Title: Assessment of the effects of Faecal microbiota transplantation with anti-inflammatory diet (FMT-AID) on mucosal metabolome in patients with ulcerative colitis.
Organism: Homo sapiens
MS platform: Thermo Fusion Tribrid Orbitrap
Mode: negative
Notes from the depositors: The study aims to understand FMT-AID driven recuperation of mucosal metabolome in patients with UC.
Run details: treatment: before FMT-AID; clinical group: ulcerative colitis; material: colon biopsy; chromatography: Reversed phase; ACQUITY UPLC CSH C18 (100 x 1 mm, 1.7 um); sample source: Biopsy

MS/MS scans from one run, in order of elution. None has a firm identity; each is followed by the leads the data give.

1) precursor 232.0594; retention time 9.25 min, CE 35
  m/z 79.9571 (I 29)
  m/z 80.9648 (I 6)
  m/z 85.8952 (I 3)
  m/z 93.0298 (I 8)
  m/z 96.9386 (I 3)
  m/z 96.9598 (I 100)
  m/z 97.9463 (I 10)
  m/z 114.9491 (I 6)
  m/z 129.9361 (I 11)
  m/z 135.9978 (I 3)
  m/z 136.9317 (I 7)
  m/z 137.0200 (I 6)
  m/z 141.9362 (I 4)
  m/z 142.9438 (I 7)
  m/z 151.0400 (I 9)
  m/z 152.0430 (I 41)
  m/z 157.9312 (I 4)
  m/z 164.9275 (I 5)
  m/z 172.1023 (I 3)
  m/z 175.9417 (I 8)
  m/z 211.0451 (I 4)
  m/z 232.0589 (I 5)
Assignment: Reads as inorganic or metal-containing ion. Estimated probability 0.80. The spectrum may be mixed.

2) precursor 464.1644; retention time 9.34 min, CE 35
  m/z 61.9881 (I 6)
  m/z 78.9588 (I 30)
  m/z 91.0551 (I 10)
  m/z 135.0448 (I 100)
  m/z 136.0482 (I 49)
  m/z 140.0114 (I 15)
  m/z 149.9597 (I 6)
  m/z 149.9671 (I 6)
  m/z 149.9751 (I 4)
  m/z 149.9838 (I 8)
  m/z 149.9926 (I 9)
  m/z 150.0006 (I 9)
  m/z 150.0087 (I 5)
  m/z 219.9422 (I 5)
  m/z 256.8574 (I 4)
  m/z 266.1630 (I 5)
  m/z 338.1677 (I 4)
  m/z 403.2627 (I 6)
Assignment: Ion formula C23H27O10-; adduct and structure open. The selected precursor is its M+1 isotope peak. Estimated probability 0.94.

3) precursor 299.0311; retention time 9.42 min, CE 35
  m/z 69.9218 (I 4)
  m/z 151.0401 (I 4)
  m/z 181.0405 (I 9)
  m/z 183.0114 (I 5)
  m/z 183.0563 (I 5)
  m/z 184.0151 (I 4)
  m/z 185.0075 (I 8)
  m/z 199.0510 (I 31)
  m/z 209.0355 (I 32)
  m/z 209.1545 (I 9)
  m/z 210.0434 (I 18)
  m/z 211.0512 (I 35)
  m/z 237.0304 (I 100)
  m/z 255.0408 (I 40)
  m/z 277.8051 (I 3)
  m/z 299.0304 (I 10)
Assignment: [M-H]- of C14H8N2O6; best candidate, uncertain: Cinnabarinic acid, Nc1c(C(=O)O)c2nc3c(C(=O)O)cccc3oc-2cc1=O. Class: Diazanaphthalenes. Estimated probability 0.50.
Candidates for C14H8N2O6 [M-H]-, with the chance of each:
Cinnabarinic acid, Nc1c(C(=O)O)c2nc3c(C(=O)O)cccc3oc-2cc1=O 0.50
not listed 0.50
Peaks:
183.0563 C11H7N2O-
199.0510 C11H7N2O2-
211.0512 C12H7N2O2-
255.0408 C13H7N2O4-
299.0304 C14H7N2O6- (precursor)

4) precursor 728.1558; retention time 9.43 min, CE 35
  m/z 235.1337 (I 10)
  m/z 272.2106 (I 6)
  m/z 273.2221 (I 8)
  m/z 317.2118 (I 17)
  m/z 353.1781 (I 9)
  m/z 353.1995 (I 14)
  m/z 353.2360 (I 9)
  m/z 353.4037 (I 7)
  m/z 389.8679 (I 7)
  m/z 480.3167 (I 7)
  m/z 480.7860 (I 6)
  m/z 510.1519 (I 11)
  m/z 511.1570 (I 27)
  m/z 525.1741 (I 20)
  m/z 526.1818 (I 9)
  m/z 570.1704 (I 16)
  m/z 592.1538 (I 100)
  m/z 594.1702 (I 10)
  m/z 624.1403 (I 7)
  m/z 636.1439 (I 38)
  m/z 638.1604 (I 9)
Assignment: Candidate ion formulas, none certain: C25H35N3O20P- (90% of fragment height). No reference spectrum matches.

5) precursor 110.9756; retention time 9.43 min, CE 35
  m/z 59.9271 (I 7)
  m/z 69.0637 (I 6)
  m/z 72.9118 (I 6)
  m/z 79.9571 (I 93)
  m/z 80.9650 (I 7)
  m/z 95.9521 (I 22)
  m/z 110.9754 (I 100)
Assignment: [M-H]- of CH4O4S, probably Methyl bisulfate, COS(=O)(=O)O. Class: Organic sulfuric acids and derivatives. Estimated probability 0.80. The spectrum may be mixed.
Candidates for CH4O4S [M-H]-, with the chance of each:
Methyl bisulfate, COS(=O)(=O)O 0.80
not listed 0.20
Peaks:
80.9650 HO3S-
110.9754 CH3O4S- (precursor)

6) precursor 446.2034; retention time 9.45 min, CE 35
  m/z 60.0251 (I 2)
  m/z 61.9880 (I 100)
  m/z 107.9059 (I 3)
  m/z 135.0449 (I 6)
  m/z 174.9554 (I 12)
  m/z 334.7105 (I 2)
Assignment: Candidate ion formulas, none certain: C20H32NO10- (60% of fragment height). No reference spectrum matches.

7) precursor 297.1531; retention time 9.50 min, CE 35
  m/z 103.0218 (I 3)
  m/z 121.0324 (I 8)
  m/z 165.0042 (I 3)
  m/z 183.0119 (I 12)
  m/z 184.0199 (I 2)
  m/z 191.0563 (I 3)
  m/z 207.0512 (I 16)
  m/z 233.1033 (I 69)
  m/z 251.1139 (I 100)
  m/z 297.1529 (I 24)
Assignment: Ion formula C16H25O3S-; adduct and structure open. This scan alone may not settle the call. Much of the strong signal is not assigned to this ion. The spectrum may be mixed.

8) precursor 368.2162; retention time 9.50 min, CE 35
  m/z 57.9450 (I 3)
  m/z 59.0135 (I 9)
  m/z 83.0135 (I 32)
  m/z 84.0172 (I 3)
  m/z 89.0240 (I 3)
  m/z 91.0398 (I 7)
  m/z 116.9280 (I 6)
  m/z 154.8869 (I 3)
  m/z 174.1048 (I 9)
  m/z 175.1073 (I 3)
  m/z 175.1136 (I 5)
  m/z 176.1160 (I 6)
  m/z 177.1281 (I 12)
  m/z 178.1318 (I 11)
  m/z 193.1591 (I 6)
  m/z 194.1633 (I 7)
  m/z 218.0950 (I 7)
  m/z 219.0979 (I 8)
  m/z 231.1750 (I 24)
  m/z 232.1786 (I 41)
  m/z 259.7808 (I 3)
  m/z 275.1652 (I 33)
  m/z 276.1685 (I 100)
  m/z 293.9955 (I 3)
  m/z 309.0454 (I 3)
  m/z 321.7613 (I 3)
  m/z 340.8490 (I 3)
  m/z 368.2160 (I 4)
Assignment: Tentative composition C20H31O6-. The selected precursor is its M+1 isotope peak.

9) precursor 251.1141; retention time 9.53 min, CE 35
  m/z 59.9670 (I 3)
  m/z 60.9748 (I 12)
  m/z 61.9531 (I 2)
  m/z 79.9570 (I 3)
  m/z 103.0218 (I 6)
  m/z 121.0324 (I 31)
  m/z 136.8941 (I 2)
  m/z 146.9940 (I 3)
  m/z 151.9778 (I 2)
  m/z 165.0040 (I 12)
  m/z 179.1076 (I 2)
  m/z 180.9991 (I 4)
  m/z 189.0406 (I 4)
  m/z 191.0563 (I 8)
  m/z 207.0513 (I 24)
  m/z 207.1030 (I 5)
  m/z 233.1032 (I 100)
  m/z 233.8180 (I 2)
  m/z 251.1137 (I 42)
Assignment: Losses from the precursor: H2O to 233.1032. Candidate ion formulas, none certain: C11H23O2S2- (61% of fragment height). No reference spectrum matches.

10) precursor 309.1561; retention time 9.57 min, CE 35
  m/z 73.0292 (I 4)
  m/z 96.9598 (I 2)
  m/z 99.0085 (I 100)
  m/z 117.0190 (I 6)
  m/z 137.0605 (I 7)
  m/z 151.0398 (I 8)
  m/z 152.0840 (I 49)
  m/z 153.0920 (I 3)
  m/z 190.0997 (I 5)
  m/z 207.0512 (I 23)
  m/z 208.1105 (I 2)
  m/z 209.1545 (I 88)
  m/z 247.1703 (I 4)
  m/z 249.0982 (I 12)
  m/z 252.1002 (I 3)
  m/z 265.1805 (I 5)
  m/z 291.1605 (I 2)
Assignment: Candidate ion formulas, none certain: C13H25O8- (59% of fragment height). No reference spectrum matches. The spectrum may be mixed.

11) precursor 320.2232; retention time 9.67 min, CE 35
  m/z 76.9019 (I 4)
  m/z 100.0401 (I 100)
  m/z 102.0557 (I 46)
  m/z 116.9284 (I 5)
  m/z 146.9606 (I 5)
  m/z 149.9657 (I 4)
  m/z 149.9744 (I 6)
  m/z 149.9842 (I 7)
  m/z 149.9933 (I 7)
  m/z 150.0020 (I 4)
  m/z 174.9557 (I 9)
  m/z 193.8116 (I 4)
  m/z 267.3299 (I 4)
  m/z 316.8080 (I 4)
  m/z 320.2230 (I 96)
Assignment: Candidate ion formulas, none certain: C19H30NO3- (38% of fragment height). If right, neutral C19H31NO3, [M-H]-. Under C19H30NO3-: peaks explained: 102.0557 C4H8NO2-, 100.0401 C4H6NO2-. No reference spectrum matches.

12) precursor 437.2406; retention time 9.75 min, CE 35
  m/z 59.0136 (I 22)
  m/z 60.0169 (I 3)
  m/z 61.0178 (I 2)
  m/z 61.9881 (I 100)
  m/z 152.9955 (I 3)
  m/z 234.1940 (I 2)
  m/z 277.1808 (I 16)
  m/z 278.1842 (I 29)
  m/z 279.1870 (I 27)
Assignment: Candidate ion formulas, none certain: C21H33N4O6- (68% of fragment height). Under C21H33N4O6-: fragments: 279.1870 C19H23N2-, 277.1808 C17H25O3-, 59.0136 C2H3O2-. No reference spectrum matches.

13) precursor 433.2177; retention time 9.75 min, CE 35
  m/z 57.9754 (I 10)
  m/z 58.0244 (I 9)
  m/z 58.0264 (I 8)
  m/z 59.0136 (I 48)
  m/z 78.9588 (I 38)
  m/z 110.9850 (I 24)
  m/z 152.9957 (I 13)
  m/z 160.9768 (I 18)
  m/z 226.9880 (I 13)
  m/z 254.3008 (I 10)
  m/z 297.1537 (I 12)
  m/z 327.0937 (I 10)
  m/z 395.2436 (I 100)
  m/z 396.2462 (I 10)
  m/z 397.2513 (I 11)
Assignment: Tentative composition C22H36ClO6-. The selected precursor is its M+2 isotope peak. Estimated probability 0.78.

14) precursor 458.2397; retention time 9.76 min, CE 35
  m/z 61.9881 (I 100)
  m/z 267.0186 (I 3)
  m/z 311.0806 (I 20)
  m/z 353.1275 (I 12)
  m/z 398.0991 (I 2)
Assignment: Candidate ion formulas, none certain: C22H36NO9- (33% of fragment height). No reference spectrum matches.

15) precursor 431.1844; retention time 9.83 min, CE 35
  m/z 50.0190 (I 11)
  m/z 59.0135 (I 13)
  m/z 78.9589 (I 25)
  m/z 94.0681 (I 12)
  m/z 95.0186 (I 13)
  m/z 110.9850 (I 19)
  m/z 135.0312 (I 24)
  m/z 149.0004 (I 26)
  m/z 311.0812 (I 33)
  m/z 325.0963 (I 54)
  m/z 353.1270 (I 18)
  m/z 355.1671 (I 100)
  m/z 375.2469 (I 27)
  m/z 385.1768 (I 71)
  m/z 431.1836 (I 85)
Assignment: Losses from the precursor: CH2O2 to 385.1768. No formula scored well. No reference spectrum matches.

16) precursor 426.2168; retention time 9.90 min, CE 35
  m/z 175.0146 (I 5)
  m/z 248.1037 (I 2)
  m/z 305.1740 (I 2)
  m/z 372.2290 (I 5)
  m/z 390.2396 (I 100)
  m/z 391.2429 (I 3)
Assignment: Likely formula C21H33N3O4 ([M+Cl]-, ion C21H33ClN3O4-). Another ion of the same compound would help confirm this. Estimated probability 0.85.
Peaks:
372.2290 C21H30N3O3-
390.2396 C21H32N3O4-

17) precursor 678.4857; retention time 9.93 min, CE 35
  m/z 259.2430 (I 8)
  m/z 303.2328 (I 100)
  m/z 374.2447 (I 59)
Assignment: Candidate ion formulas, none certain: C39H69NO6P- (89% of fragment height); C41H64N3O5- (84% of fragment height). If right, neutral C39H70NO6P, [M-H]-. Under C39H69NO6P-: main product ions: 374.2447 C19H37NO4P-, 303.2328 C20H31O2-, 259.2430 C19H31-. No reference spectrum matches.

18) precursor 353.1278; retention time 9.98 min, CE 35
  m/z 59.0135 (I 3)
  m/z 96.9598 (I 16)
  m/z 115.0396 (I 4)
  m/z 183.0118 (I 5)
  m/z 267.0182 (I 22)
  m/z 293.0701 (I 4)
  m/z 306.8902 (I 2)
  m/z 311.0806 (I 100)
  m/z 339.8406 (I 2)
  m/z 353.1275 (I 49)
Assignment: Losses from the precursor: C3H6 to 311.0806. Candidate ion formulas, none certain: C14H25O8S- (90% of fragment height). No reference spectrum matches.

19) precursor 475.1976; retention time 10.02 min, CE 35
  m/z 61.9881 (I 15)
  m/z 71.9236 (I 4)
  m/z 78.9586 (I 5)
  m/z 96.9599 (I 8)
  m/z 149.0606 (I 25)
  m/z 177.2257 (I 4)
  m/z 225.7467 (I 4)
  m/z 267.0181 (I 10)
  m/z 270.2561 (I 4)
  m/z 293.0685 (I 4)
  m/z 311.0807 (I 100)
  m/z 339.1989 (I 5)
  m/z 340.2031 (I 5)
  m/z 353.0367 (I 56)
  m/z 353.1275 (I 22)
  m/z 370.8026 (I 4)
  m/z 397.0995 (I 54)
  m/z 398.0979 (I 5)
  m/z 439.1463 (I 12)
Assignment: Tentative composition C25H31O9-. This scan alone may not settle the call. Much of the strong signal is not assigned to this ion.
